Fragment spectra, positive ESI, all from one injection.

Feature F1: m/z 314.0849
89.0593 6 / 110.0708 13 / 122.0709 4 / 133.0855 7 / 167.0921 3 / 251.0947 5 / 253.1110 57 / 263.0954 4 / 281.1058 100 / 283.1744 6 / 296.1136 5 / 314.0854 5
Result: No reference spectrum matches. No confident formula. By mass alone: 133.0855 C6H13O3+, 110.0708 C5H8N3+, 89.0593 C4H9O2+. Eluted at 180 s.

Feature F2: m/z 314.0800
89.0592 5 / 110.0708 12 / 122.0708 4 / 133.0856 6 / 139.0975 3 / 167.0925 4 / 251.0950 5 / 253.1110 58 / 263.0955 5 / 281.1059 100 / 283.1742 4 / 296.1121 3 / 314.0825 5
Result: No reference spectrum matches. No confident formula. By mass alone: 133.0856 C6H13O3+, 110.0708 C5H8N3+. Eluted at 181 s.

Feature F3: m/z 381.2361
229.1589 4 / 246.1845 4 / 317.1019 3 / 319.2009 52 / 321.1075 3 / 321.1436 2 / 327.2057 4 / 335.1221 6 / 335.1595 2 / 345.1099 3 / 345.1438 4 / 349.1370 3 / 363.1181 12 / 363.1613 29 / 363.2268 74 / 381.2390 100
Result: Ion formula probably C20H33N2O5+. Confidence 0.76. Eluted at 181 s.
Fragment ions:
m/z 229.1589 C16H21O+
m/z 246.1845 C16H24NO+
m/z 319.2009 C18H27N2O3+
m/z 327.2057 C20H27N2O2+
m/z 363.2268 C20H31N2O4+
m/z 381.2390 C20H33N2O5+ (precursor)

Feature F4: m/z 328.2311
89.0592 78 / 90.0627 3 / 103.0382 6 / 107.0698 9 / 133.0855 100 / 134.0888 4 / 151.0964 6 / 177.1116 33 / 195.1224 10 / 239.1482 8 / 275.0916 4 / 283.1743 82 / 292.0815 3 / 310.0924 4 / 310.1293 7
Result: Tentatively CCOCCOCCOCCOCCOCCOCCO (C14H30O7, [M+NH4]+). Likely class: Organooxygen compounds. Confidence 0.61. Eluted at 182 s.
Fragment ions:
m/z 89.0592 C4H9O2+
m/z 103.0382 C4H7O3+
m/z 107.0698 C4H11O3+
m/z 133.0855 C6H13O3+
m/z 151.0964 C6H15O4+
m/z 177.1116 C8H17O4+
m/z 195.1224 C8H19O5+
m/z 239.1482 C10H23O6+
m/z 283.1743 C12H27O7+
Chance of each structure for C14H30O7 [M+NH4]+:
CCOCCOCCOCCOCCOCCOCCO, p=61%
none of these, p=39%

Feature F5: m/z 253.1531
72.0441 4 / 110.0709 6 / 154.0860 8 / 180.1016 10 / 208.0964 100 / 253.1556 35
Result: Likely formula C13H20N2O3 ([M+H]+, ion C13H21N2O3+). Confidence 0.75. Eluted at 183 s.
Fragment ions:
m/z 154.0860 C8H12NO2+
m/z 180.1016 C10H14NO2+
m/z 208.0964 C11H14NO3+
m/z 253.1556 C13H21N2O3+ (precursor)
Chance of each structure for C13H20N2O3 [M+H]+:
COc1ccc(OC(=O)N(C)C)c(CN(C)C)c1, p=6%
COc1ccc(CN(C)C)c(OC(=O)N(C)C)c1, p=4%
none of these, p=90%

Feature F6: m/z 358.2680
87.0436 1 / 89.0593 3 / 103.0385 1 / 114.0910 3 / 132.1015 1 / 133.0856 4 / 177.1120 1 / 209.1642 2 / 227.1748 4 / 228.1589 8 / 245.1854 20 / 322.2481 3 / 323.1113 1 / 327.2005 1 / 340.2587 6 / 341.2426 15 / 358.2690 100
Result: Likely 6-[6-(6-aminohexanoylamino)hexanoylamino]hexanoic acid, NCCCCCC(=O)NCCCCCC(=O)NCCCCCC(=O)O (C18H35N3O4, [M+H]+). Confidence 0.77. Eluted at 207 s.
Fragment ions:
m/z 87.0436 C4H7O2+
m/z 103.0385 C4H7O3+
m/z 114.0910 C6H12NO+
m/z 132.1015 C6H14NO2+
m/z 209.1642 C12H21N2O+
m/z 227.1748 C12H23N2O2+
m/z 228.1589 C12H22NO3+
m/z 245.1854 C12H25N2O3+
m/z 322.2481 C18H32N3O2+
m/z 340.2587 C18H34N3O3+
m/z 341.2426 C18H33N2O4+
m/z 358.2690 C18H36N3O4+ (precursor)
Chance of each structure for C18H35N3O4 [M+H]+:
6-[6-(6-aminohexanoylamino)hexanoylamino]hexanoic acid, NCCCCCC(=O)NCCCCCC(=O)NCCCCCC(=O)O, p=77%
none of these, p=23%

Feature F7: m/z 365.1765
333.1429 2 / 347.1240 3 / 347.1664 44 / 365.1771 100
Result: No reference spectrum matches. Ranked ion formulas (unconfirmed): C20H29O4S+, score 0.09. Mass differences fit H2O to 347.1664. Eluted at 210 s.

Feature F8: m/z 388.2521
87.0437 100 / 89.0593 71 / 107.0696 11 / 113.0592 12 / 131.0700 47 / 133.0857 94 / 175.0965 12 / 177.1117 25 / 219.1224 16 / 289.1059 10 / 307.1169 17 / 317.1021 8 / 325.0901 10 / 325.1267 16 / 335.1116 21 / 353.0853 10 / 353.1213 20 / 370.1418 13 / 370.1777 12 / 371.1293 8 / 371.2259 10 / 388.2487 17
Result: Tentatively COC(COCCOCCOCCOCCOCCOCCO)OC or a related isomer (C16H34O9, [M+NH4]+). Likely class: Organooxygen compounds. Confidence 0.50. Eluted at 210 s.
Fragment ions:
m/z 87.0437 C4H7O2+
m/z 89.0593 C4H9O2+
m/z 107.0696 C4H11O3+
m/z 113.0592 C6H9O2+
m/z 131.0700 C6H11O3+
m/z 133.0857 C6H13O3+
m/z 175.0965 C8H15O4+
m/z 177.1117 C8H17O4+
m/z 371.2259 C16H35O9+
m/z 388.2487 C16H38NO9+ (precursor)
Chance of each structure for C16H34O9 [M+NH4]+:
Octaethylene glycol, OCCOCCOCCOCCOCCOCCOCCOCCO, p=30%
COC(COCCOCCOCCOCCOCCOCCO)OC, p=15%
none of these, p=55%

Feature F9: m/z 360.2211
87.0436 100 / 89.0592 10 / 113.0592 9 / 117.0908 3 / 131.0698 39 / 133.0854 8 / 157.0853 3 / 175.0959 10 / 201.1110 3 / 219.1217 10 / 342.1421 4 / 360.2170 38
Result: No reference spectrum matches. No confident formula. By mass alone: 133.0854 C6H13O3+, 131.0698 C6H11O3+, 113.0592 C6H9O2+, 89.0592 C4H9O2+, 87.0436 C4H7O2+. Eluted at 211 s.

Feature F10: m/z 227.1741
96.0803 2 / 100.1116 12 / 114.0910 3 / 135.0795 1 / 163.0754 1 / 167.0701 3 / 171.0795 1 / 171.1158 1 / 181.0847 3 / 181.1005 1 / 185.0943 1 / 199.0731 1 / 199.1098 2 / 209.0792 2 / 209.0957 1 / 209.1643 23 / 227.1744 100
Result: Likely formula C12H22N2O2 ([M+H]+, ion C12H23N2O2+). A better scan would help confirm this. Confidence 0.87. Eluted at 216 s.
Fragment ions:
m/z 96.0803 C6H10N+
m/z 100.1116 C6H14N+
m/z 114.0910 C6H12NO+
m/z 209.1643 C12H21N2O+
m/z 227.1744 C12H23N2O2+ (precursor)
Chance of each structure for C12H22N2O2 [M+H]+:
1,8-diazacyclotetradeca-7,14-diene-7,14-diol, OC1=NCCCCCC(O)=NCCCCC1, p=38%
1,8-diazacyclotetradecane-2,7-dione, O=C1CCCCC(=O)NCCCCCCN1, p=10%
6-(3,4,5,6-tetrahydro-2H-azepin-7-ylamino)hexanoic acid, O=C(O)CCCCCNC1=NCCCCC1, p=5%
none of these, p=47%

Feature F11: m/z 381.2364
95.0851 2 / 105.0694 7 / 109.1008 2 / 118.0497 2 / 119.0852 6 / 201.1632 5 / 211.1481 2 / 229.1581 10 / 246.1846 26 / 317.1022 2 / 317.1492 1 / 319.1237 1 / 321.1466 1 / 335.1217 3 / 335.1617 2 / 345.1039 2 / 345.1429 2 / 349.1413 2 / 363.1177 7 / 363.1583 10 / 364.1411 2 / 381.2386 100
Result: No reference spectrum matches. No confident formula. By mass alone: 119.0852 C9H11+, 118.0497 C4H8NO3+, 109.1008 C8H13+, 105.0694 C8H9+, 95.0851 C7H11+. Eluted at 216 s.

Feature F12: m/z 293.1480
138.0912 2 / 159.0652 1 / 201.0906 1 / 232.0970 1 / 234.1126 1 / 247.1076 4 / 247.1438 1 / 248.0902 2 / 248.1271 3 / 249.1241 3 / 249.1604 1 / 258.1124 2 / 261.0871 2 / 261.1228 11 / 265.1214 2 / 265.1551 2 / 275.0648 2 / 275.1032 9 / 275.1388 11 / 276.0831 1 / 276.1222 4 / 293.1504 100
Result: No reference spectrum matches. No confident formula. Mass differences fit NH3 to 276.1222, H2O to 275.1388, CH4O to 261.1228, C2H6O to 247.1076. By mass alone: 138.0912 C8H12NO+. Eluted at 217 s.

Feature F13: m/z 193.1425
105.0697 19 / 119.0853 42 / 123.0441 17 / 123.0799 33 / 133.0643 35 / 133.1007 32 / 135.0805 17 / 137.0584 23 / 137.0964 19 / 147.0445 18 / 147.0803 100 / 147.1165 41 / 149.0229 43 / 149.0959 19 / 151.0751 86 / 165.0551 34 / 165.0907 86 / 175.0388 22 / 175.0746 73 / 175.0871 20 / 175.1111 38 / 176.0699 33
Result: Ion formula probably C9H21O4+. This spectrum alone may not be enough to confirm it. Eluted at 232 s.

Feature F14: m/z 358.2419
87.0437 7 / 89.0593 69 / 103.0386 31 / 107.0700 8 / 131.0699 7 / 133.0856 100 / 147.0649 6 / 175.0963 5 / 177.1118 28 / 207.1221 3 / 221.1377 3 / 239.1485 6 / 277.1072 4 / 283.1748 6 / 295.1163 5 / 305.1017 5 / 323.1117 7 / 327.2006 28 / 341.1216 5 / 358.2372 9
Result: Likely formula C15H32O8 ([M+NH4]+, ion C15H36NO8+). Likely class: Organooxygen compounds. Confidence 0.82. Eluted at 242 s.
Fragment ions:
m/z 87.0437 C4H7O2+
m/z 89.0593 C4H9O2+
m/z 103.0386 C4H7O3+
m/z 107.0700 C4H11O3+
m/z 131.0699 C6H11O3+
m/z 133.0856 C6H13O3+
m/z 147.0649 C6H11O4+
m/z 175.0963 C8H15O4+
m/z 177.1118 C8H17O4+
m/z 239.1485 C10H23O6+
m/z 283.1748 C12H27O7+
m/z 327.2006 C14H31O8+
Chance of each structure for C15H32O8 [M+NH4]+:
COCCOCCOCCOCCOCCOCCOCCO, p=30%
OCCCOCCOCCOCCOCCOCCOCCO, p=6%
CC(O)COCCOCCOCCOCCOCCOCCO, p=4%
none of these, p=60%

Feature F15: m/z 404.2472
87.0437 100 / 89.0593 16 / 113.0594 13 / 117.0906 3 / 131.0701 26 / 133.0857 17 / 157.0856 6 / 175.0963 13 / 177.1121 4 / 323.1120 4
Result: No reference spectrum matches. No confident formula. By mass alone: 157.0856 C8H13O3+, 133.0857 C6H13O3+, 131.0701 C6H11O3+, 113.0594 C6H9O2+, 89.0593 C4H9O2+, 87.0437 C4H7O2+. Eluted at 243 s.

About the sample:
Source given for the study: environmental samples
Acquired on: LTQ Orbitrap Elite
Preparation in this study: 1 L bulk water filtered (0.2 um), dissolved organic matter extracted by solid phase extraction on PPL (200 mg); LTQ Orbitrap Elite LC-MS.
Material: bulk seawater dissolved organic matter
Extract: solid phase extraction, PPL 200 mg
Dataset: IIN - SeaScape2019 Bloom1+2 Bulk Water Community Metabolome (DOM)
